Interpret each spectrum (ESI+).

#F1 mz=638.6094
strong (>30%): 311.294 [C20H39O2+] 283.263 [C18H35O2+]
medium (5-30%): 638.602 [C40H80NO4+ (precursor)]
-> Tentative composition C40H80NO4+. Confidence 0.78. It comes off at 726 s.

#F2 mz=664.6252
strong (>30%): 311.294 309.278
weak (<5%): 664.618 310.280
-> Tentative formulas, best first: C42H82NO4+, score 0.84. Assuming C42H82NO4+: assigned ions: 311.294 C20H39O2+, 309.278 C20H37O2+. It comes off at 732 s.

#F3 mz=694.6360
strong (>30%): 311.293 [C20H39O2+] 309.278 [C20H37O2+]
weak (<5%): 310.279
-> C43H84NO5+; most likely C43H80O5 as [M+NH4]+. No structure assigned. A better scan would help confirm this. Confidence 0.74. It comes off at 753 s.

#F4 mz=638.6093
strong (>30%): 311.294 [C20H39O2+] 283.262 [C18H35O2+]
weak (<5%): 638.607 [C40H80NO4+ (precursor)]
-> Tentative composition C40H80NO4+. Confidence 0.85. It comes off at 760 s.

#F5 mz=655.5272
strong (>30%): 283.263 [C18H35O2+] 297.277 [C19H37O2+] 298.281 284.266 312.297 311.294 [C20H39O2+]
medium (5-30%): 269.247 [C17H33O2+] 399.306 270.251 299.287 313.301 310.284 285.270 395.290 [C22H39N2O4+] 255.231 [C16H31O2+] 398.350 141.849 115.086 [C5H11N2O+]
-> [M+H]+ of C37H70N2O7; a weak lead is CC(C)CCCCCCCCCCCC(=O)OC(CCCCCCCCCCCC(C)C)CC(=O)NCC(=O)NC(CO)C(=O)O or something close to it. A better scan would help confirm this. Confidence 0.51. It comes off at 768 s.
Ranked candidates for C37H70N2O7 [M+H]+: 26% CC(C)CCCCCCCCCCCC(=O)OC(CCCCCCCCCCCC(C)C)CC(=O)NCC(=O)NC(CO)C(=O)O | 6% NAGlySer 15:0/17:0, CCCCCCCCCCCCCCC(=O)OC(CCCCCCCC)CCCCCCCC(=O)NCC(=O)NC(CO)C(=O)O | 68% other

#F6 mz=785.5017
strong (>30%): 581.310 [C35H41N4O4+] 580.302 [C35H40N4O4+•]
medium (5-30%): 563.297 537.285 [C33H37N4O3+]
-> C50H65N4O4+; most likely C50H64N4O4 as [M+H]+. No structure assigned. Likely class: Tetrapyrroles and derivatives. Confidence 0.75. It comes off at 770 s.
Ranked candidates for C50H64N4O4 [M+H]+: 26% CCCC1=C(C)c2cc3nc(cc4[nH]c(c5c6[nH]c(cc1n2)c(CC)c6C(O)=C5)C(CCC(=O)OCC=C(C)CCC=C(C)CCC=C(C)C)C4C)C(C)=C3C(C)O | 24% CCC1=C(C)c2cc3[nH]c(c(C)c4nc(c5c6[nH]c(cc1n2)c(CC)c6C(=O)C5)C(CCC(=O)OCC=C(C)CCC=C(C)CCC=C(C)C)C4C)c(C)c3C(C)O | 7% CC(C)=CCCC(C)=CCCC(C)=CCOC(=O)CCC1c2nc(cc3[nH]c(cc4nc(cc5[nH]c6c2CC(=O)c6c5C)C(CC(C)C)=C4C)c(C(C)O)c3C)C1C | 43% other

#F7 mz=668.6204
strong (>30%): 283.262 [C18H35O2+] 311.294 [C20H39O2+]
medium (5-30%): 312.296 313.298 371.273
weak (<5%): 274.752 126.990 417.278 510.858 420.055 423.240 51.053 145.041 443.372 599.421 114.147 75.884 460.458
-> Tentative composition C41H82NO5+. A better scan would help confirm this. Confidence 0.89. It comes off at 776 s.

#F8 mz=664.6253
strong (>30%): 311.293 [C20H39O2+] 309.278 [C20H37O2+]
weak (<5%): 664.618 [C42H82NO4+ (precursor)] 378.261
-> Tentative composition C42H82NO4+. A better scan would help confirm this. Confidence 0.73. It comes off at 782 s.

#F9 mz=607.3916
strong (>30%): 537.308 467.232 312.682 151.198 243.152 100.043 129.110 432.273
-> The ion is C38H56O4P+. A better scan would help confirm this. It comes off at 785 s.

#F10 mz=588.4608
strong (>30%): 588.459 [C34H63NNaO5+ (precursor)] 348.250 [C19H35NNaO3+]
weak (<5%): 349.254 295.223 [C16H32NaO3+] 331.221 362.262
-> [M+Na]+ of C34H63NO5; a weak lead is CCCCCC=CCCCCCCCC(=O)OC(CCCCCCCC)CCCCCCCC(=O)NCC(=O)O or something close to it. Likely class: Carboxylic acids and derivatives. A better scan would help confirm this. Confidence 0.51. It comes off at 791 s.
Ranked candidates for C34H63NO5 [M+Na]+: 17% CC(C)CCCCCCCC=CCCC(=O)OC(CCCCCCCCCCCC(C)C)CC(=O)NCC(=O)O | 16% CCCCCC=CCCCCCCCC(=O)OC(CCCCCCCC)CCCCCCCC(=O)NCC(=O)O | 3% CCCCCC=CCCCCCCCC(=O)OC(CCCCCCCCC)CCCCCCC(=O)NCC(=O)O (in silico) | 64% other

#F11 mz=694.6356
strong (>30%): 311.293 [C20H39O2+] 309.278 [C20H37O2+] 451.303 450.300
medium (5-30%): 310.281 312.296 449.297
weak (<5%): 675.522 452.306
-> Tentative composition C43H84NO5+. It comes off at 797 s.

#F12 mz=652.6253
strong (>30%): 311.294 [C20H39O2+] 297.278 [C19H37O2+]
medium (5-30%): 283.262 [C18H35O2+] 309.278 [C20H37O2+] 652.617 [C41H82NO4+ (precursor)] 370.331 [C22H44NO3+] 325.309 [C21H41O2+]
weak (<5%): 396.347 [C24H46NO3+]
-> Tentative composition C41H82NO4+. Confidence 0.81. It comes off at 802 s.

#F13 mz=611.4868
strong (>30%): 611.481 [C34H68NaO7+ (precursor)]
medium (5-30%): 283.262 [C18H35O2+] 284.265
weak (<5%): 255.231 [C16H31O2+] 285.268 355.281 [C19H40NaO4+] 90.054 311.294 [C20H39O2+] 312.297 256.235 355.245 [C18H36NaO5+] 399.270 341.266
-> Tentative composition C34H68NaO7+. Confidence 0.66. It comes off at 805 s.
Ranked candidates for C34H68O7 [M+Na]+: 18% CCCCCCCCCCCCCCCC(=O)OCCOCCOCCOCCOCCOCCCCCCCC | 12% CCCCCCCCCCCCCCCCCC(=O)OCCOCCOCCOCCOCCOCCCCCC | 70% other

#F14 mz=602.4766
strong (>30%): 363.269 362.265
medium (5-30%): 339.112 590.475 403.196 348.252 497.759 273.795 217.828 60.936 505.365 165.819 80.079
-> Tentative composition C35H65NNaO5+. A better scan would help confirm this. Much of the strong signal is not assigned to this ion. It comes off at 813 s.

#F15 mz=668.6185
strong (>30%): 311.293 [C20H39O2+] 312.296
-> Tentative composition C41H82NO5+. Confidence 0.88. It comes off at 826 s.

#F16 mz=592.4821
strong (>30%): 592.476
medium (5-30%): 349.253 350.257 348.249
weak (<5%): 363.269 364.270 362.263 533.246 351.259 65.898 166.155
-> Tentative composition C34H65NNaO5+. The selected precursor is its M+2 isotope peak. It comes off at 828 s.

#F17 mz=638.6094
strong (>30%): 311.294 [C20H39O2+] 283.263 [C18H35O2+]
medium (5-30%): 638.606 [C40H80NO4+ (precursor)]
-> Tentative composition C40H80NO4+. Confidence 0.85. It comes off at 835 s.

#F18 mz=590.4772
strong (>30%): 590.477 [C34H65NNaO5+ (precursor)] 348.250 [C19H35NNaO3+]
medium (5-30%): 349.254
weak (<5%): 469.344 362.263 350.254 363.269
-> Tentative composition C34H65NNaO5+. A better scan would help confirm this. Confidence 0.68. It comes off at 836 s.
Ranked candidates for C34H65NO5 [M+Na]+: 28% CC(C)CCCCCCCCCCCC(=O)OC(CCCCCCCCCCCC(C)C)CC(=O)NCC(=O)O | 72% other

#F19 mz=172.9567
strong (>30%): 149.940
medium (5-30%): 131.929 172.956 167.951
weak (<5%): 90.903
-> Likely inorganic or metal-containing ion. Confidence 0.80. It comes off at 840 s.

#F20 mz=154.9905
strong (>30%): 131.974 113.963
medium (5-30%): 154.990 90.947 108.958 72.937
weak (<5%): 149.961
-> Likely inorganic or metal-containing ion. Confidence 0.80. It comes off at 840 s.

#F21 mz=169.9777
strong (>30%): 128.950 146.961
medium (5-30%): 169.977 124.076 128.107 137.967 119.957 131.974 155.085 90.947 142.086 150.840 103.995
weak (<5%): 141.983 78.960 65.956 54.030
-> Likely inorganic or metal-containing ion. Confidence 0.80. It comes off at 840 s.

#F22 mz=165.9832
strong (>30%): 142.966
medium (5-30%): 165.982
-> Likely inorganic or metal-containing ion. Confidence 0.80. It comes off at 841 s.

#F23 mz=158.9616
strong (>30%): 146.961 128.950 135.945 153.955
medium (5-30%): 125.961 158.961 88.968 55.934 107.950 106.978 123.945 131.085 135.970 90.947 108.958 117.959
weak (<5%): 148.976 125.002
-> Likely inorganic or metal-containing ion. Confidence 0.80. It comes off at 846 s.

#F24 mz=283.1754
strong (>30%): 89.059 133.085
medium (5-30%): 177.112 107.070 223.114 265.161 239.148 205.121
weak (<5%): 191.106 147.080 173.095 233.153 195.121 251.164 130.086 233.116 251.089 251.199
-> Tentative formulas, best first: C12H27O7+, score 0.93. Top candidate: [M+H]+ of C12H26O7. Assuming C12H27O7+: fragments: 239.148 C10H23O6+, 195.121 C8H19O5+, 177.112 C8H17O4+, 147.080 C10H11O+, 133.085 C6H13O3+, 107.070 C4H11O3+, 89.059 C4H9O2+. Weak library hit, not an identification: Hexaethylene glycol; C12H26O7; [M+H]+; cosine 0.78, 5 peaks. It comes off at 853 s.

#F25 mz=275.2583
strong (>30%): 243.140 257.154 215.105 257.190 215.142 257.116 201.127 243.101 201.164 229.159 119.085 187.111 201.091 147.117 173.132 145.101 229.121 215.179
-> Tentative composition C16H35O3+. The call may need more than this one scan. It comes off at 855 s.

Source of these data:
Source given for the study: environmental samples
MS platform: LTQ Orbitrap Elite
Material: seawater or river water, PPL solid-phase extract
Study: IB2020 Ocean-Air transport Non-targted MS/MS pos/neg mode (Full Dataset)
